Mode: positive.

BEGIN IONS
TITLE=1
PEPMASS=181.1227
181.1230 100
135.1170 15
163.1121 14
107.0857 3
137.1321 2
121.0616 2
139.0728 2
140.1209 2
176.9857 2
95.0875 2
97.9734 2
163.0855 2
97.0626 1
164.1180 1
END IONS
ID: [M+H]+ of C11H16O2, probably Dihydroactinidiolide, CC1(C)CCCC2(C)OC(=O)C=C12. Class: Benzofurans. RT 5.7 min.
Structure candidates for C11H16O2 [M+H]+, most likely first: 0.77 Dihydroactinidiolide, CC1(C)CCCC2(C)OC(=O)C=C12 | 0.23 none of these
Peak formulas, by exact mass: 181.1230 = C11H17O2+ (precursor) | 163.1121 = C11H15O+ loss of H2O | 137.1321 = C10H17+ loss of CO2 | 135.1170 = C10H15+ loss of CH2O2 | 107.0857 = C8H11+ loss of C3H6O2

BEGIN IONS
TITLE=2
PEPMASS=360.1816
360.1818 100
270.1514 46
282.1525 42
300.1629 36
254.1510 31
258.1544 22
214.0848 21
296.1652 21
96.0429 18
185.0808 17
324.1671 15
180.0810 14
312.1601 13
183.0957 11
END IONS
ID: Likely formula C20H25NO5 ([M+H]+, ion C20H26NO5+). RT 5.9 min.

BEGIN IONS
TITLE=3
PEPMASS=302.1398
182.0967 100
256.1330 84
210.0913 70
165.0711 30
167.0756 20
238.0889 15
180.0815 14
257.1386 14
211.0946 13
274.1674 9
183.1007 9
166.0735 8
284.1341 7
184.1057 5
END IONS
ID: Tentative composition C17H20NO4+. RT 5.9 min.
Peak formulas, by exact mass: 256.1330 = C16H18NO2+ loss of CH2O2 | 210.0913 = C14H12NO+ loss of C3H8O3 | 182.0967 = C13H12N+ | 180.0815 = C13H10N+ | 165.0711 = C13H9+

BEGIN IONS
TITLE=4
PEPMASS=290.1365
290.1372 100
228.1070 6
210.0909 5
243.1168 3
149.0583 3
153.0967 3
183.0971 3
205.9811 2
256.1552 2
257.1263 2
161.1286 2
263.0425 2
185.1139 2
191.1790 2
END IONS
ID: Tentative composition C14H21NNaO4+. RT 5.8 min.

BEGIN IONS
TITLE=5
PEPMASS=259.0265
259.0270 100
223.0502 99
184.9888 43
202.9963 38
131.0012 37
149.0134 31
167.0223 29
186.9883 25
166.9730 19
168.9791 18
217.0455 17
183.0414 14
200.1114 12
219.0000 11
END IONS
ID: Probably not a sample metabolite as such: iron adduct ion, FeC9H15O5+. This scan alone may not settle the call. RT 5.9 min.

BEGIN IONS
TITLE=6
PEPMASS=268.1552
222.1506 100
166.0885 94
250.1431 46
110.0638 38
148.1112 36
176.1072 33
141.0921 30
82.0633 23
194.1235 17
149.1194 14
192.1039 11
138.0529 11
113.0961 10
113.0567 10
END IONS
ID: Likely formula C14H21NO4 ([M+H]+, ion C14H22NO4+). RT 5.8 min.
Structure candidates for C14H21NO4 [M+H]+, most likely first: 0.14 O=C(O)CCCCCN1C(=O)C2CCCCC2C1=O | 0.03 CCCC(CN1C(=O)C2CC(C)CC2C1=O)C(=O)O | 0.83 none of these
Peak formulas, by exact mass: 250.1431 = C14H20NO3+ loss of H2O | 222.1506 = C13H20NO2+ loss of CH2O2 | 176.1072 = C11H14NO+ loss of C3H8O3 | 149.1194 = C10H15N+• | 148.1112 = C10H14N+ | 141.0921 = C8H13O2+ | 113.0961 = C7H13O+

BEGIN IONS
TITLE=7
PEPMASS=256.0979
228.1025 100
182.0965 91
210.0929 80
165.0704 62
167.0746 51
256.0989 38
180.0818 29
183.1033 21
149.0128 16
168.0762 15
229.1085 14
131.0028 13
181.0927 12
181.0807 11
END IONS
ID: [M+H]+ of C15H13NO3; best candidate, uncertain: O=Cc1ccc2n1C(Cc1ccccc1)C(=O)OC2. RT 6.0 min.
Structure candidates for C15H13NO3 [M+H]+, most likely first: 0.59 O=Cc1ccc2n1C(Cc1ccccc1)C(=O)OC2 | 0.04 O=C(O)Cc1cc2c([nH]1)C(=O)c1ccccc1CC2 | 0.37 none of these
Peak formulas, by exact mass: 256.0989 = C15H14NO3+ (precursor) | 228.1025 = C14H14NO2+ loss of CO | 210.0929 = C14H12NO+ loss of CH2O2 | 183.1033 = C13H13N+• | 182.0965 = C13H12N+ loss of C2H2O3 | 180.0818 = C13H10N+ loss of C2H4O3 | 167.0746 = C12H9N+• | 165.0704 = C13H9+ loss of C2H5NO3

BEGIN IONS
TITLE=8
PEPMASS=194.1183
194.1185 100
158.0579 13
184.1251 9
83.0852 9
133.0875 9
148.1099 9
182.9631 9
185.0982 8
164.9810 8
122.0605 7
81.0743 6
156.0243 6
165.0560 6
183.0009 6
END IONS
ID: Likely formula C11H15NO2 ([M+H]+, ion C11H16NO2+). RT 5.9 min.

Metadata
Sample origin: Mus musculus
Instrument: maXis
Sample metadata: treatment: saline, Streptococcus; material: liver
Title: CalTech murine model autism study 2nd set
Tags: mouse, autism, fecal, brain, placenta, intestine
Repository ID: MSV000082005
